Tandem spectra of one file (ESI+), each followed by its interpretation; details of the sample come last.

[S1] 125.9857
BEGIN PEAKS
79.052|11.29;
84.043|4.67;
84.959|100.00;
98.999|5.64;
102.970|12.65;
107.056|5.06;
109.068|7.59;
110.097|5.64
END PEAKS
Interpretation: Probably not a sample metabolite as such: calcium adduct ion, CaC3H4NO2+. Eluted at 1.5 min.

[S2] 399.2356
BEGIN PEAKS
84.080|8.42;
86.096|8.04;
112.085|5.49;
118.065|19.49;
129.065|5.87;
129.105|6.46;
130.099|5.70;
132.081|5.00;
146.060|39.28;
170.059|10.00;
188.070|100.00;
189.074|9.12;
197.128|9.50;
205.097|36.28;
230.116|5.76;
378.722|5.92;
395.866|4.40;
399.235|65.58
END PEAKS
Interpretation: [M+H]+ of C17H30N6O5; a weak lead is Pyroglutamylisoleucylarginine, CCC(C)C(NC(=O)C1CCC(=O)N1)C(=O)NC(CCCN=C(N)N)C(=O)O or something close to it. Eluted at 1.5 min.
Assigned peaks: 399.235 C17H31N6O5+ precursor; 205.097 C11H13N2O2+; 188.070 C11H10NO2+; 170.059 C9H6N4+•; 146.060 C9H8NO+; 132.081 C9H10N+; 118.065 C8H8N+; 86.096 C5H12N+; 84.080 C5H10N+

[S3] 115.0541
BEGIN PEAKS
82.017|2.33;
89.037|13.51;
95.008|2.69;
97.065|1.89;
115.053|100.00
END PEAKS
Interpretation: Best ion formula, uncertain: C9H7+. This scan alone may not settle the call. Eluted at 1.5 min.

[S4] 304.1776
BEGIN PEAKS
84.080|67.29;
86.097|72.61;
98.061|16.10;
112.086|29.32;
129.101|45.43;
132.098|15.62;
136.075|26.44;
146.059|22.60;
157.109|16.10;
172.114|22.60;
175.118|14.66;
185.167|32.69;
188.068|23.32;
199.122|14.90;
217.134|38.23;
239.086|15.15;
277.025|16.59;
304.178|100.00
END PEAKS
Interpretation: Composition C15H22N5O2+; not identified further. This scan alone may not settle the call. Eluted at 1.5 min.

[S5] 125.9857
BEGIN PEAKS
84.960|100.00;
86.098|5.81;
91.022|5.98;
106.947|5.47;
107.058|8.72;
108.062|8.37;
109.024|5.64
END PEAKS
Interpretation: Probably not a sample metabolite as such: calcium adduct ion, CaC3H4NO2+. This scan alone may not settle the call. Eluted at 1.5 min.

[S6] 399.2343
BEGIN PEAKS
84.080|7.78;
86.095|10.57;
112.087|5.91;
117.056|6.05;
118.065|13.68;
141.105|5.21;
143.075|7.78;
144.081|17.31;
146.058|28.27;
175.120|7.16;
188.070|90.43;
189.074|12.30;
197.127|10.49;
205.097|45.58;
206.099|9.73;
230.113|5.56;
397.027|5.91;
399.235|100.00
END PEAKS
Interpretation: [M+H]+ of C17H30N6O5; a weak lead is Pyroglutamylisoleucylarginine, CCC(C)C(NC(=O)C1CCC(=O)N1)C(=O)NC(CCCN=C(N)N)C(=O)O or something close to it. Eluted at 1.5 min.
Assigned peaks: 399.235 C17H31N6O5+ precursor; 205.097 C11H13N2O2+; 197.127 C8H15N5O+•; 188.070 C11H10NO2+; 144.081 C10H10N+; 118.065 C8H8N+; 112.087 C5H10N3+; 84.080 C5H10N+

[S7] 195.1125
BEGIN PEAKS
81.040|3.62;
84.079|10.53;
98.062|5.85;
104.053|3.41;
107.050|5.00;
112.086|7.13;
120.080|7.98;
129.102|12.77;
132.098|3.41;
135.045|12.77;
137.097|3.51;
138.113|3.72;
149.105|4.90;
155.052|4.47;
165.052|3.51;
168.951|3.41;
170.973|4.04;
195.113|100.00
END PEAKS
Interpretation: Composition C10H15N2O2+; not identified further. This scan alone may not settle the call. Eluted at 1.5 min.

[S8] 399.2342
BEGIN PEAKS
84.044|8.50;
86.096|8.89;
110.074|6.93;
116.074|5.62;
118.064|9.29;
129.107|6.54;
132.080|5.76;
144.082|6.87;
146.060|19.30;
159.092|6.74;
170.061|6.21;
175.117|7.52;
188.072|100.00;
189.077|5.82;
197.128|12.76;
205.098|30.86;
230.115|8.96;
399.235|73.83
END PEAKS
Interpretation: [M+H]+ of C17H30N6O5; a weak lead is Pyroglutamylisoleucylarginine, CCC(C)C(NC(=O)C1CCC(=O)N1)C(=O)NC(CCCN=C(N)N)C(=O)O or something close to it. Eluted at 1.5 min.
Assigned peaks: 399.235 C17H31N6O5+ precursor; 230.115 C9H16N3O4+; 205.098 C11H13N2O2+; 197.128 C10H17N2O2+; 188.072 C11H10NO2+; 170.061 C11H8NO+; 159.092 C10H11N2+; 146.060 C9H8NO+; 132.080 C9H10N+; 86.096 C5H12N+; 84.044 C4H6NO+

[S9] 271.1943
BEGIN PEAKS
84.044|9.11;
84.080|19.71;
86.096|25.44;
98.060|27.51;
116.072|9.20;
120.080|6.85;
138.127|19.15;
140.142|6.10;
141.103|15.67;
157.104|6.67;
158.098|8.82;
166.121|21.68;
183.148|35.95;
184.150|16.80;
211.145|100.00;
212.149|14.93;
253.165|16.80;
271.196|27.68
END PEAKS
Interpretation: Fragments with one fitting formula: 84.080 C5H10N+. Possible markers: 84.080 (lysine or pipecolate immonium). Eluted at 1.5 min.

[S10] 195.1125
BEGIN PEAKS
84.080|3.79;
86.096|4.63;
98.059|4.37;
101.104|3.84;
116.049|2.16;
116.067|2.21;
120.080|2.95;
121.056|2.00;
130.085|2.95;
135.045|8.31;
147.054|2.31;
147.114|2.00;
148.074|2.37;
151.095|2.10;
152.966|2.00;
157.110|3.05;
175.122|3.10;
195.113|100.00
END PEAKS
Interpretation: Best ion formula, uncertain: C10H15N2O2+. This scan alone may not settle the call. Eluted at 1.5 min.

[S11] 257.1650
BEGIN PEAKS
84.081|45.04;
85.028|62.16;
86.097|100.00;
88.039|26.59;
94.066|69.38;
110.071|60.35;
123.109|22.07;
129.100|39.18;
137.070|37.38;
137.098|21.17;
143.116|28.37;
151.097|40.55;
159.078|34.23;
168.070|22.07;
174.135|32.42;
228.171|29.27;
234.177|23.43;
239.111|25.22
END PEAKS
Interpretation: Fragments with one fitting formula: 94.066 C6H8N+, 86.097 C5H12N+, 84.081 C5H10N+. Possible markers: 86.097 (leucine or isoleucine immonium), 84.081 (lysine or pipecolate immonium). Eluted at 1.5 min.

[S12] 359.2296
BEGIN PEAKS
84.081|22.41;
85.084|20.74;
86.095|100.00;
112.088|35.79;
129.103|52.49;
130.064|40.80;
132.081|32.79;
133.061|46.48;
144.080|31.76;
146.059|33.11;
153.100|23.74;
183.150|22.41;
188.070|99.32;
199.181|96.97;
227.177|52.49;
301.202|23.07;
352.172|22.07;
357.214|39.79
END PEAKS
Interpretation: Ion C16H31N4O5+, likely [M+H]+ of C16H30N4O5; structure open. Class: Polypeptides. This scan alone may not settle the call. Eluted at 1.5 min.
Structure candidates for C16H30N4O5 [M+H]+, most likely first: Ile-Leu-Asn, CCC(C)C(N)C(=O)NC(CC(C)C)C(=O)NC(CC(N)=O)C(=O)O: 0.05; Leu-Ile-Asn, CCC(C)C(NC(=O)C(N)CC(C)C)C(=O)NC(CC(N)=O)C(=O)O: 0.04; Leu-Leu-Asn, CC(C)CC(N)C(=O)NC(CC(C)C)C(=O)NC(CC(N)=O)C(=O)O: 0.04; Ile-Ile-Asn, CCC(C)C(N)C(=O)NC(C(=O)NC(CC(N)=O)C(=O)O)C(C)CC: 0.03; none of these: 0.84
Assigned peaks: 227.177 C12H23N2O2+; 199.181 C11H23N2O+; 188.070 C9H8N4O+•; 183.150 C10H19N2O+; 146.059 C7H6N4+•; 133.061 C4H9N2O3+; 132.081 C9H10N+; 129.103 C6H13N2O+; 112.088 C5H10N3+; 84.081 C5H10N+

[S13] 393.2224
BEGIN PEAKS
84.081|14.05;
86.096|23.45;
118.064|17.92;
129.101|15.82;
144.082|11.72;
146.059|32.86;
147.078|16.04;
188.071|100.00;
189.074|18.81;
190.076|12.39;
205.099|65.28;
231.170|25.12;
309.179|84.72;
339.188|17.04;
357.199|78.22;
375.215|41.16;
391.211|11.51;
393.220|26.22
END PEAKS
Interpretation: Best ion formula, uncertain: C17H33N2O8+. This scan alone may not settle the call. Eluted at 1.5 min.
Assigned peaks: 393.220 C17H33N2O8+ precursor; 375.215 C17H31N2O7+ (loss of H2O); 231.170 C11H23N2O3+; 205.099 C11H13N2O2+; 188.071 C11H10NO2+; 118.064 C8H8N+; 86.096 C5H12N+; 84.081 C5H10N+

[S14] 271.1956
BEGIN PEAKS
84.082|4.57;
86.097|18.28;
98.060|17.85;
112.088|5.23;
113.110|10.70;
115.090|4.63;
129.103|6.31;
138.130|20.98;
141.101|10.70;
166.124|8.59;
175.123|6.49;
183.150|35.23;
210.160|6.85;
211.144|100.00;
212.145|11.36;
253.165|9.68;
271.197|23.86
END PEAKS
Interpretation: Fragments with one fitting formula: 86.097 C5H12N+. Possible markers: 86.097 (leucine or isoleucine immonium). Eluted at 1.5 min.

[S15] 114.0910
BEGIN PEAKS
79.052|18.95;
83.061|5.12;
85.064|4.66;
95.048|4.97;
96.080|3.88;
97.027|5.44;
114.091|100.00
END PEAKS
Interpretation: Best ion formula, uncertain: C6H12NO+. Eluted at 1.5 min.

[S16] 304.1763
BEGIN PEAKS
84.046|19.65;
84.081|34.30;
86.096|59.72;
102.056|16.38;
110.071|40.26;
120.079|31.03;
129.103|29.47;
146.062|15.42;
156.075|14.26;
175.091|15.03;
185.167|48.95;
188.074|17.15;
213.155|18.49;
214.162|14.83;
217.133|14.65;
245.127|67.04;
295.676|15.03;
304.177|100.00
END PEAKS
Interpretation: Composition C15H22N5O2+; not identified further. This scan alone may not settle the call. Eluted at 1.5 min.

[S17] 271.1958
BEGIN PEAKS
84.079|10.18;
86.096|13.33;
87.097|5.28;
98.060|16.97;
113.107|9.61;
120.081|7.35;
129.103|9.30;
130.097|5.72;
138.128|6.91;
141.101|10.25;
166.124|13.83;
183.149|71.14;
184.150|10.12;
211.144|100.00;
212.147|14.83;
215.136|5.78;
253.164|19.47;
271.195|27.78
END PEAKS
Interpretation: Fragments with one fitting formula: 138.128 C9H16N+, 113.107 C6H13N2+, 86.096 C5H12N+. Eluted at 1.5 min.

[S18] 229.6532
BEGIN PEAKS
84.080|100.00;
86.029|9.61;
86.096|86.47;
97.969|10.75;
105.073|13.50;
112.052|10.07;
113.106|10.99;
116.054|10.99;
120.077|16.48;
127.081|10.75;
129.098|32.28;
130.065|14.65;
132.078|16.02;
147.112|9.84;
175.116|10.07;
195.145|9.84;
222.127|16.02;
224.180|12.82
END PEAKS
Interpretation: Unassigned. Eluted at 1.5 min.

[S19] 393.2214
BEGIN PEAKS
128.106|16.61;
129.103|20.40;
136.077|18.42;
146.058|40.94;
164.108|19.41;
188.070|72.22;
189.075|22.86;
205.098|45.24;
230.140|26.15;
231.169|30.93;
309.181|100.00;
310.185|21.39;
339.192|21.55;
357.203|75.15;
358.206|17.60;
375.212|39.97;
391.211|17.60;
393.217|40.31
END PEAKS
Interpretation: Best ion formula, uncertain: C17H33N2O8+. This scan alone may not settle the call. Eluted at 1.6 min.
Assigned peaks: 375.212 C17H31N2O7+ (loss of H2O); 357.203 C17H29N2O6+ (loss of 2 H2O); 339.192 C17H27N2O5+ (loss of 3 H2O); 309.181 C16H25N2O4+ (loss of CH8O4); 230.140 C11H20NO4+; 205.098 C11H13N2O2+; 188.070 C11H10NO2+; 164.108 C10H14NO+; 136.077 C8H10NO+; 129.103 C6H13N2O+

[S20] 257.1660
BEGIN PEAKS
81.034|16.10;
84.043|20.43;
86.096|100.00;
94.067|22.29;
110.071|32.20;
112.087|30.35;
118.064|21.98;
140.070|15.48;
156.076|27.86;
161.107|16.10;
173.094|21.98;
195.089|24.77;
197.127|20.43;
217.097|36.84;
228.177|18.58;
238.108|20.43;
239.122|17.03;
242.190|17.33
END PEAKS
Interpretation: Fragments with one fitting formula: 161.107 C10H13N2+, 86.096 C5H12N+, 81.034 C5H5O+. Possible markers: 86.096 (leucine or isoleucine immonium). Eluted at 1.6 min.

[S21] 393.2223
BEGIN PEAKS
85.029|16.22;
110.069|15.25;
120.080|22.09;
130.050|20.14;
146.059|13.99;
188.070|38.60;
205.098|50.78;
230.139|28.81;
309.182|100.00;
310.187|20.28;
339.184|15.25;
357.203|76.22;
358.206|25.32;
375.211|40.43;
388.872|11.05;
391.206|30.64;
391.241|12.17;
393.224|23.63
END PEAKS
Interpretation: Best ion formula, uncertain: C17H33N2O8+. This scan alone may not settle the call. Eluted at 1.6 min.
Assigned peaks: 393.224 C17H33N2O8+ precursor; 375.211 C17H31N2O7+ (loss of H2O); 357.203 C17H29N2O6+ (loss of 2 H2O); 309.182 C16H25N2O4+ (loss of CH8O4); 230.139 C11H20NO4+; 205.098 C11H13N2O2+; 130.050 C5H8NO3+; 120.080 C8H10N+; 85.029 C4H5O2+

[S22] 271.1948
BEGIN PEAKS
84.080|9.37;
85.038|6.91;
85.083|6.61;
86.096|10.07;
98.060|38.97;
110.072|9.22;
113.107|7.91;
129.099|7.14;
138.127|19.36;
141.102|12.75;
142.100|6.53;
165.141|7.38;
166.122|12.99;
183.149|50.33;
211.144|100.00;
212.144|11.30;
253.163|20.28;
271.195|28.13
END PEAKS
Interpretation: Fragments with one fitting formula: 113.107 C6H13N2+, 86.096 C5H12N+, 84.080 C5H10N+. Eluted at 1.6 min.

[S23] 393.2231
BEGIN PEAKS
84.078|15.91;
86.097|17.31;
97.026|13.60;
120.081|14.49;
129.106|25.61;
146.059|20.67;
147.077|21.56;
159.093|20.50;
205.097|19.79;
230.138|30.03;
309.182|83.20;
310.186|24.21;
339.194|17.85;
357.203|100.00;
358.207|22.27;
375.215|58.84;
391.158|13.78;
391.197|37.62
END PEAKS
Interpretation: Best ion formula, uncertain: C17H33N2O8+. Eluted at 1.6 min.
Assigned peaks: 375.215 C17H31N2O7+ (loss of H2O); 357.203 C17H29N2O6+ (loss of 2 H2O); 339.194 C17H27N2O5+ (loss of 3 H2O); 309.182 C16H25N2O4+ (loss of CH8O4); 230.138 C11H20NO4+; 205.097 C11H13N2O2+; 159.093 C10H11N2+; 147.077 C5H11N2O3+; 120.081 C8H10N+; 86.097 C5H12N+

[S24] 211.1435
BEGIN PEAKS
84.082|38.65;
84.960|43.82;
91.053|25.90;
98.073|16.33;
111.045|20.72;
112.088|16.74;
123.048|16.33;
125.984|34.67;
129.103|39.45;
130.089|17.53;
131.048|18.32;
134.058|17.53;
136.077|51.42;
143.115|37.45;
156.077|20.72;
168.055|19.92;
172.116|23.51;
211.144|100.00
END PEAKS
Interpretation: Best ion formula, uncertain: C11H19N2O2+. This scan alone may not settle the call. Much of the strong signal is not assigned to this ion. Eluted at 1.6 min.

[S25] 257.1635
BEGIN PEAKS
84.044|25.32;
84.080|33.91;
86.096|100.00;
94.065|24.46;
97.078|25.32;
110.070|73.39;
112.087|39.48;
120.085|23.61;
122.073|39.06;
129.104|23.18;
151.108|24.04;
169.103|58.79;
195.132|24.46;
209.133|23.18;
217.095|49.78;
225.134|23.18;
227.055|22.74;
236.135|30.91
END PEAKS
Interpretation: Fragments with one fitting formula: 151.108 C5H15N2O3+, 94.065 C6H8N+, 84.080 C5H10N+, 84.044 C4H6NO+. Possible markers: 84.080 (lysine or pipecolate immonium), 84.044 (glutamate or glutamine fragment). Eluted at 1.6 min.

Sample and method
Organism: Eggerthella lenta
Instrument: maXis
Preparation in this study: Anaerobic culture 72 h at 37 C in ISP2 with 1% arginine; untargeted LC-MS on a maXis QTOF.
Sample metadata: time: 72 h; method: maXis; strain: 326I6NA; setting: anaerobic, 37 C; medium: ISP2 with 1% arginine
Project: UCSF E lenta cultures of 30 isolates
